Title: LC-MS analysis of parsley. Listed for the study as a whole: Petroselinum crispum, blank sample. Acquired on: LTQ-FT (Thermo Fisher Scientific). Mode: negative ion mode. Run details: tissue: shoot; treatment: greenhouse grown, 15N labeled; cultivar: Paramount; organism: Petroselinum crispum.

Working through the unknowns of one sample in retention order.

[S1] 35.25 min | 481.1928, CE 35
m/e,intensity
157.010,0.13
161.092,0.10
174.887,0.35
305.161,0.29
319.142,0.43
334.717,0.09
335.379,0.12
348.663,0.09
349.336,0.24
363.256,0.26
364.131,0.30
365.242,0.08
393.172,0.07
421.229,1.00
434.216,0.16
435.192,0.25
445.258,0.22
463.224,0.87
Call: Mass differences fit C6H10O5 to 319.142, C6H8O6 to 305.161.

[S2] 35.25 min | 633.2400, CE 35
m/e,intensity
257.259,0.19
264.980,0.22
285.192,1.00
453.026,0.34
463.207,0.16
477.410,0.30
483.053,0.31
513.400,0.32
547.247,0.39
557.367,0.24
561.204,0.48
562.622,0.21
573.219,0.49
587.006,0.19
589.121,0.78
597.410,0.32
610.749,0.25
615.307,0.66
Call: Ion formula probably C28H41O16-. This scan alone may not settle the call. Some main peaks are unassigned, so the spectrum may be mixed.

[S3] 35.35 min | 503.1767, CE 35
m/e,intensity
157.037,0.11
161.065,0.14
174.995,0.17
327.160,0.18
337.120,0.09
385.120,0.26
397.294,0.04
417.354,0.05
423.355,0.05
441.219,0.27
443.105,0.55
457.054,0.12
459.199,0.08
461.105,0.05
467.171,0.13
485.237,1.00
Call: Ion formula probably C22H31O13-. This scan alone may not settle the call. Some main peaks are unassigned, so the spectrum may be mixed.

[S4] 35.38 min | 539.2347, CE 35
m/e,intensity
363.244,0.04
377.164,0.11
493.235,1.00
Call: Tentative formulas, best first: C27H41O7P2-, score 0.20.

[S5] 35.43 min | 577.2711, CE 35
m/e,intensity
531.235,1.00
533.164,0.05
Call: Tentative formulas, best first: C25H45N4O7S2-, score 0.11.

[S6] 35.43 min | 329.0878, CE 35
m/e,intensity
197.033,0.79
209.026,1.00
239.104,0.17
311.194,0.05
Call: Ion formula probably C14H17O9-. This scan alone may not settle the call.

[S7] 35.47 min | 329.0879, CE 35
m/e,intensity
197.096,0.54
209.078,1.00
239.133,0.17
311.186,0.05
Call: Ion formula probably C14H17O9-. This scan alone may not settle the call. Some main peaks are unassigned, so the spectrum may be mixed.

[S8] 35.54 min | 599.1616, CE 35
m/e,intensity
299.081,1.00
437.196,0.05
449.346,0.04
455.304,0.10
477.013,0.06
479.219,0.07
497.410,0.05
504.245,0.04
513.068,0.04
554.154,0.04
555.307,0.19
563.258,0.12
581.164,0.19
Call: Ion formula probably C26H31O16-. Some main peaks are unassigned, so the spectrum may be mixed.

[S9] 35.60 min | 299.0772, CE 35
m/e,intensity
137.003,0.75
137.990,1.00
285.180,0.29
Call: Ion formula probably C13H15O8-. Possibly formed in the source. Some main peaks are unassigned, so the spectrum may be mixed.

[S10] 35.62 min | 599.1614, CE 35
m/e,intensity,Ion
299.086,1.00,
455.279,0.09,
555.174,0.12,C25H31O14- (CO2 lost)
581.268,0.04,
Call: Ion formula probably C26H31O16-. Confidence 0.64.

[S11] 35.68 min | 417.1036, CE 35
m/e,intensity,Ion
151.098,0.20,C6H15O4-
152.021,0.47,
153.116,0.11,
163.061,0.20,C6H11O5-
175.063,0.04,
177.162,0.08,
179.029,0.16,
207.070,0.07,
219.067,0.05,
223.087,0.06,
241.071,1.00,C11H13O6- (C6H8O6 lost)
242.079,0.11,C11H14O6-•
267.165,0.09,
285.094,0.39,
286.180,0.05,
373.178,0.05,
399.119,0.09,
Call: Ion formula probably C17H21O12-. Confidence 0.54.

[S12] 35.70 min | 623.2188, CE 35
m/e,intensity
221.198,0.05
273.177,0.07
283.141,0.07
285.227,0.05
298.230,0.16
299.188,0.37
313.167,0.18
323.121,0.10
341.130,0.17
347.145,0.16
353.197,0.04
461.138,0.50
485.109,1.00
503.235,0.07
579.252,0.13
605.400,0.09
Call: Unassigned.

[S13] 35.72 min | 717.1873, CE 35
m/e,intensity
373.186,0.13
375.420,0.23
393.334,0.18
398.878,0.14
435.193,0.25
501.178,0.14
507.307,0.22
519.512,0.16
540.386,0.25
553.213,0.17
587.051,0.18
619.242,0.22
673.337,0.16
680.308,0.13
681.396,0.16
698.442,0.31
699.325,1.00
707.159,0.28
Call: Ion formula probably C30H37O20-. Some main peaks are unassigned, so the spectrum may be mixed.

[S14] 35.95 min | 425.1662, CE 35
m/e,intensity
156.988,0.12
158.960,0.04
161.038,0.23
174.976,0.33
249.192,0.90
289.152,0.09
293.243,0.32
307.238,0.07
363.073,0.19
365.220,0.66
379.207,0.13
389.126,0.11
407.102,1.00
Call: Ion formula probably C17H29O12-. This scan alone may not settle the call. Some main peaks are unassigned, so the spectrum may be mixed.

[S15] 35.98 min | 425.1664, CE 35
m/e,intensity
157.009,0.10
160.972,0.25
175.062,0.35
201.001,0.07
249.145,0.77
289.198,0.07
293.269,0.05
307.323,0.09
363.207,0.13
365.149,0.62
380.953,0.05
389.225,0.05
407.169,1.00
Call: Ion formula probably C17H29O12-. Some main peaks are unassigned, so the spectrum may be mixed.

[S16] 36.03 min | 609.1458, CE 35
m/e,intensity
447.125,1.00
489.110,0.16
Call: The ion is C27H29O16-. This scan alone may not settle the call. Some main peaks are unassigned, so the spectrum may be mixed.

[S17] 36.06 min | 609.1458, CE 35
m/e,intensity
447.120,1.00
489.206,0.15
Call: The ion is C27H29O16-. This scan alone may not settle the call. Some main peaks are unassigned, so the spectrum may be mixed.

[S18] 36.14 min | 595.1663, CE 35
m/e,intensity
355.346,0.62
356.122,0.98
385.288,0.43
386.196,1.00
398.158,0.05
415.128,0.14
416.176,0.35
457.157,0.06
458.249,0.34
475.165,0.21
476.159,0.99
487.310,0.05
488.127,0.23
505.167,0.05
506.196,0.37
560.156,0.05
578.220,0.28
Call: Ion formula probably C27H31O15-. This scan alone may not settle the call. Some main peaks are unassigned, so the spectrum may be mixed.

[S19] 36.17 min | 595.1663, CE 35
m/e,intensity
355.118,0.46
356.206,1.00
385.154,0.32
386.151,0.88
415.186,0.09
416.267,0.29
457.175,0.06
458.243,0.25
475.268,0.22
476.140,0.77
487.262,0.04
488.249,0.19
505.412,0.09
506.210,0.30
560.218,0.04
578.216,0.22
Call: Ion formula probably C27H31O15-. This scan alone may not settle the call. Some main peaks are unassigned, so the spectrum may be mixed.

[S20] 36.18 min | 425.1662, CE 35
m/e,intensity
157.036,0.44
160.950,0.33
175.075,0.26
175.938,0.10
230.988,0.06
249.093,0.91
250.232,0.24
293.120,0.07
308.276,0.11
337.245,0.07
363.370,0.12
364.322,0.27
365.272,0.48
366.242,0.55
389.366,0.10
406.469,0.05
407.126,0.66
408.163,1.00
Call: Ion formula probably C17H29O12-. Some main peaks are unassigned, so the spectrum may be mixed.

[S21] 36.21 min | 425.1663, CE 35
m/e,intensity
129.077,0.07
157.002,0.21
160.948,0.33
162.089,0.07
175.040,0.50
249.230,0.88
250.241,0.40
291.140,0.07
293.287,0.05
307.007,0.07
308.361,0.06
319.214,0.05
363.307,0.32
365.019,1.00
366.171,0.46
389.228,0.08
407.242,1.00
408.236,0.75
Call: Ion formula probably C17H29O12-. This scan alone may not settle the call. Some main peaks are unassigned, so the spectrum may be mixed.

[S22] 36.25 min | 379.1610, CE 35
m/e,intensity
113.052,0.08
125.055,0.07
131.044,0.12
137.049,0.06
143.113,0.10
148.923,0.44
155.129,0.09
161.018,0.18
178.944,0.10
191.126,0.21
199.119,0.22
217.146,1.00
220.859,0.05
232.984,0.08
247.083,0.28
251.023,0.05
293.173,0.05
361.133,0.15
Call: Ion formula probably C16H27O10-. Some main peaks are unassigned, so the spectrum may be mixed.

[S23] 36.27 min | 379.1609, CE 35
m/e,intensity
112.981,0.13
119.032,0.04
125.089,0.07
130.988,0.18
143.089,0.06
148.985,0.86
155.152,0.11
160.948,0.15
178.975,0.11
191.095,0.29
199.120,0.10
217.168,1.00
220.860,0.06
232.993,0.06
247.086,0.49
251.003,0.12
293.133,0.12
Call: Ion formula probably C16H27O10-. This ion alone may not settle the call. Some main peaks are unassigned, so the spectrum may be mixed.

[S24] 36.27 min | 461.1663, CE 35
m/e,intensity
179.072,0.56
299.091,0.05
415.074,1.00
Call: Ion formula probably C20H29O12-. Some main peaks are unassigned, so the spectrum may be mixed.

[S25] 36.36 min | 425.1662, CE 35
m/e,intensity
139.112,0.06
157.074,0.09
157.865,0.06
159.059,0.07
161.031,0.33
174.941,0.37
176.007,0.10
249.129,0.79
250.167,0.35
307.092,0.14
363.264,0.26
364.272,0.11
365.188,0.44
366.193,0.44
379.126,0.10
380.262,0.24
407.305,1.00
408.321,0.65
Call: Ion formula probably C17H29O12-. This scan alone may not settle the call. Some main peaks are unassigned, so the spectrum may be mixed.
